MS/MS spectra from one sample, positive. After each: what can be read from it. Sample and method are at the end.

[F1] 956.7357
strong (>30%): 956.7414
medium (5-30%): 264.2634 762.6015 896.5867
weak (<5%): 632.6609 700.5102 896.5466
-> Tentatively the lipid Hex2Cer 42:1;O2 (C54H103NO13, [M+H-H2O]+). Eluted at 8.2 min.
Assigned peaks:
  700.5102: C39H72O10+•
  762.6015: C46H82O8+•
  956.7414: C54H102NO12+ precursor

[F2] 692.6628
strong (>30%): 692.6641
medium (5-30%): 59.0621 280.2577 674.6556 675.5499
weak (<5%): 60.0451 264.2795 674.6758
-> Precursor loses H2O to 674.6556. Small ions: 60.0451 C2H6NO+. Eluted at 8.4 min.

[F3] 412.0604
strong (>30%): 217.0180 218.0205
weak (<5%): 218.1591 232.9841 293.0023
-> Formula candidates: C16H15FN3O7S+ 0.29. Eluted at 8.6 min.

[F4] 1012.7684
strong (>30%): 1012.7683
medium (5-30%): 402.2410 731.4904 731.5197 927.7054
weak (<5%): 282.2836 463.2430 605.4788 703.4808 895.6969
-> Ion formula probably C59H108NNaO8P+. Another ion of the same compound would help confirm this. Eluted at 8.7 min.
Assigned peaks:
  731.4904: C40H71NNaO7P+•
  1012.7683: C59H108NNaO8P+ precursor

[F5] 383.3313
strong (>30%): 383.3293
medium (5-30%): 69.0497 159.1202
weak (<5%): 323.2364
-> Ion formula probably C27H43O+. A better scan would help confirm this. Eluted at 8.7 min.

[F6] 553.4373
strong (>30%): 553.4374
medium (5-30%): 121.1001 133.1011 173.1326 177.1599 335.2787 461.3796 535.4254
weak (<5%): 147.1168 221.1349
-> Small ions: 173.1326 C13H17+, 147.1168 C11H15+, 133.1011 C10H13+. Eluted at 8.8 min.

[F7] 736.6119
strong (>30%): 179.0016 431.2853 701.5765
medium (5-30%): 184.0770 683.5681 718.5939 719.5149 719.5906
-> Precursor loses NH3 to 719.5906, H2O + NH3 to 701.5765. Eluted at 9.0 min.

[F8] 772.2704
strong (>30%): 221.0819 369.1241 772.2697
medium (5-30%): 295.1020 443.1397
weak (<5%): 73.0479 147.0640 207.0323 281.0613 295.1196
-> Likely siloxane background ion. Eluted at 9.1 min.

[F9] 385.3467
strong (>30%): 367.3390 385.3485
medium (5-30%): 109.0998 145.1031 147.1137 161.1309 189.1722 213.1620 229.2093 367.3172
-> Ion formula probably C27H45O+. Eluted at 9.2 min.

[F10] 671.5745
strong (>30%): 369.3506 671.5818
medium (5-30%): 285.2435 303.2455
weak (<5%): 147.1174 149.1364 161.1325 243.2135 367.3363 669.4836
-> Small ions: 161.1325 C12H17+, 147.1174 C11H15+. Eluted at 9.2 min.

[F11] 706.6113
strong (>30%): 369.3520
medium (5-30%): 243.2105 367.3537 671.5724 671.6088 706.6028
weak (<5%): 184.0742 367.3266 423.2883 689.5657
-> Likely the lipid CE 20:4;O (C47H76O3, [M+NH4]+). A better scan would help confirm this. Eluted at 9.2 min.
Assigned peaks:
  243.2105: C18H27+
  369.3520: C27H45+
  423.2883: C28H39O3+

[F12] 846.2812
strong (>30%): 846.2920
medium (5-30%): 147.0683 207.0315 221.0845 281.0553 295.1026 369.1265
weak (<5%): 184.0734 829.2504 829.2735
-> Likely siloxane background ion. Eluted at 9.4 min.

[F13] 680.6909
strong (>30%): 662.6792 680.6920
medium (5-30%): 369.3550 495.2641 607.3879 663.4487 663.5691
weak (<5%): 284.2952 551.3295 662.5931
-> Ion C44H90NO3+, likely [M+H]+ of C44H89NO3; structure open. Eluted at 9.4 min.

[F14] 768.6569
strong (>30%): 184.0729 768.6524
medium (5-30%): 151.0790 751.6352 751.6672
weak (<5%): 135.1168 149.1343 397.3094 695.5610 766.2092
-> Precursor loses NH3 to 751.6352. Small ions: 135.1168 C10H15+. Eluted at 9.5 min.

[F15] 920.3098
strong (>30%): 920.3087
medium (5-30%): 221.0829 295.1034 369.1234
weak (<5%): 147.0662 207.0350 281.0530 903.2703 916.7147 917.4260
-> Likely siloxane background ion. Eluted at 9.7 min.

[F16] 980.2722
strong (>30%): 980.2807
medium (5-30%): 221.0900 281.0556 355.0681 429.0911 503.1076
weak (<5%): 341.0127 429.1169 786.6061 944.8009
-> Likely siloxane background ion. Eluted at 9.7 min.

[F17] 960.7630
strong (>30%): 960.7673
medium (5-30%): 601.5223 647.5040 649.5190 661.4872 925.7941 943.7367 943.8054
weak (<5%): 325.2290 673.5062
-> Ion formula probably C61H102NO7+. Another ion of the same compound would help confirm this. Eluted at 9.7 min.
Assigned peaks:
  647.5040: C43H67O4+
  649.5190: C43H69O4+
  661.4872: C43H65O5+
  673.5062: C41H69O7+
  943.7367: C61H99O7+ (loss of NH3)
  960.7673: C61H102NO7+ precursor

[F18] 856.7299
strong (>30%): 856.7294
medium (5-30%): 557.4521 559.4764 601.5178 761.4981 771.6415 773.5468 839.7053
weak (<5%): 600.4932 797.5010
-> Ion formula probably C54H96NO6+. The selected precursor is its M+2 isotope peak. Eluted at 9.8 min.

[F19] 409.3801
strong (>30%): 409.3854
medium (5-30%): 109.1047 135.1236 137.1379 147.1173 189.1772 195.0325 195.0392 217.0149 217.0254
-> Small ions: 147.1173 C11H15+. Eluted at 9.9 min.

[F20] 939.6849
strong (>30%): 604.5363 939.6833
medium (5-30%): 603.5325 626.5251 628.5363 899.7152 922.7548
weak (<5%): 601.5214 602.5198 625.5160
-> Ion formula probably C59H96KO6+. Eluted at 9.9 min.
Assigned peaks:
  601.5214: C39H69O4+
  602.5198: C41H71K+•
  604.5363: C41H73K+•
  625.5160: C36H74KO5+
  626.5251: C41H70O4+•
  628.5363: C43H73K+•
  899.7152: C59H95O6+ (loss of HK)
  939.6833: C59H96KO6+ precursor

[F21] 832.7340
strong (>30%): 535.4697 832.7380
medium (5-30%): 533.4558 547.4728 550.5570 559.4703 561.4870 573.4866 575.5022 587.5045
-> The ion is C52H98NO6+. Class: Glycerolipids. Eluted at 10.0 min.
Assigned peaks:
  533.4558: C34H61O4+
  547.4728: C35H63O4+
  550.5570: C36H72NO2+
  559.4703: C36H63O4+
  561.4870: C36H65O4+
  573.4866: C37H65O4+
  575.5022: C37H67O4+
  587.5045: C38H67O4+
  832.7380: C52H98NO6+ precursor

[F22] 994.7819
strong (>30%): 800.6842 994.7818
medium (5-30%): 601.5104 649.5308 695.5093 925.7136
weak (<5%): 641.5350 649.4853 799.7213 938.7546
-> Ion formula probably C65H104NO6+. Eluted at 10.1 min.
Assigned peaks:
  601.5104: C38H67NO4+•
  649.4853: C42H65O5+
  649.5308: C39H71NO6+•
  800.6842: C58H88O+•
  925.7136: C60H95NO6+•
  994.7818: C65H104NO6+ precursor

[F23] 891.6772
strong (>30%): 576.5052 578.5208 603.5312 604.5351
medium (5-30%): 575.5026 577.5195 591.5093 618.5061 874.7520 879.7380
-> Ion formula probably C55H96KO6+. Eluted at 10.1 min.
Assigned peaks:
  575.5026: C37H67O4+
  576.5052: C39H69K+•
  577.5195: C37H69O4+
  578.5208: C39H71K+•
  604.5351: C41H73K+•

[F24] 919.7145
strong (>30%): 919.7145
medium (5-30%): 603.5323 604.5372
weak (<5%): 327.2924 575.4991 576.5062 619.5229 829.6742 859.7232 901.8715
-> Ion formula probably C57H100KO6+. Another ion of the same compound would help confirm this. Eluted at 10.3 min.

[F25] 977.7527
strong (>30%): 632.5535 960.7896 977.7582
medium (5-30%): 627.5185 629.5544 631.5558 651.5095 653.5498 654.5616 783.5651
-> Ion formula probably C63H102NaO6+. Another ion of the same compound would help confirm this. Eluted at 10.3 min.

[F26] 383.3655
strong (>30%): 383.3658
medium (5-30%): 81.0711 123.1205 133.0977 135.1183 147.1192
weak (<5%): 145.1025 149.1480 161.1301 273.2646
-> Ion formula probably C28H47+. A better scan would help confirm this. Eluted at 10.5 min.

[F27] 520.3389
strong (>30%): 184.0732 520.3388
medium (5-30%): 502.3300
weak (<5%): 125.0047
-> Ion C26H51NO7P+, likely [M+H]+ of C26H50NO7P; structure open. Eluted at 10.5 min.
Assigned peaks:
  184.0732: C5H15NO4P+
  502.3300: C26H49NO6P+ (loss of H2O)
  520.3388: C26H51NO7P+ precursor

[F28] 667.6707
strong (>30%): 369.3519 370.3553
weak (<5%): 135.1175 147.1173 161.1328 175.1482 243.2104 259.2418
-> Formula candidates: C42H87N2O3+ 0.27. Eluted at 10.7 min.

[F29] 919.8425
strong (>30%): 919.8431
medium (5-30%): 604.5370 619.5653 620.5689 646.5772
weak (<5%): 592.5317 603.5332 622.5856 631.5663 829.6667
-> Ion formula probably C57H111N2O6+. Another ion of the same compound would help confirm this. Eluted at 10.8 min.
Assigned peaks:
  592.5317: C37H70NO4+
  631.5663: C41H75O4+
  646.5772: C41H76NO4+
  919.8431: C57H111N2O6+ precursor

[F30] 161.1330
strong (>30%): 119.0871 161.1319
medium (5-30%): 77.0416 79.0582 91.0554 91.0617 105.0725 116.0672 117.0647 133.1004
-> The ion is C12H17+. A better scan would help confirm this. Eluted at 10.9 min.

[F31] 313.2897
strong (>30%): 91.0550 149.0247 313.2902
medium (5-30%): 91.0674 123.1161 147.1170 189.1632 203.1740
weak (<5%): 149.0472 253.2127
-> Small ions: 147.1170 C11H15+, 91.0550 C7H7+. Eluted at 11.0 min.

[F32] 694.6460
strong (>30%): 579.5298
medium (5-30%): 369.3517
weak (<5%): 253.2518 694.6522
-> Ion formula probably C47H84NO2+. A better scan would help confirm this. Some main peaks are unassigned, so the spectrum may be mixed. Eluted at 11.0 min.

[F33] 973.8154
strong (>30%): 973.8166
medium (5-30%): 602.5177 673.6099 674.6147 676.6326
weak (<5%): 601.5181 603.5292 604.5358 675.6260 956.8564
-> The ion is C62H110NaO6+. Another ion of the same compound would help confirm this. Eluted at 11.1 min.

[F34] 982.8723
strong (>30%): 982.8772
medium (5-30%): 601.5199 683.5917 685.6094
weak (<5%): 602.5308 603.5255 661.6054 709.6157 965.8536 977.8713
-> Ion formula probably C63H116NO6+. A better scan would help confirm this. Eluted at 11.1 min.

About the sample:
Organism or sample type: Homo sapiens
Study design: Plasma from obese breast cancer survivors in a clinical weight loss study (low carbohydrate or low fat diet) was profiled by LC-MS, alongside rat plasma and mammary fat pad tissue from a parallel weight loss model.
Method: QTOF positive mode
Material: plasma
Dataset: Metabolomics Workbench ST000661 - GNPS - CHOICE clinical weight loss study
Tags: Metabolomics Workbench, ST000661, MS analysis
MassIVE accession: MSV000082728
